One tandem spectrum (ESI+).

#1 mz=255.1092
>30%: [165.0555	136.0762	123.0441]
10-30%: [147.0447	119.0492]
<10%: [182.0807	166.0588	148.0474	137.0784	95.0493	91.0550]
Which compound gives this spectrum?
Ranked ion formulas (unconfirmed): C10H15N4O4+, score 0.87. Top candidate: [M+H]+ of C10H14N4O4. If C10H15N4O4+: peaks explained: 136.0762 C8H10NO+, 123.0441 C7H7O2+, 119.0492 C8H7O+, 91.0550 C7H7+. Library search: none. Elutes at 0.5 min.

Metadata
Source given for the study: food metagenome
Acquired on: maXis
Setting: solid material, frozen
Method: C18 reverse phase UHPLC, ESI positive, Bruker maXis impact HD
Material: Turkey_NFS
Extract: ethanol-water (19:1)
Data set: GFOP - Food - Beverage - Data set 1
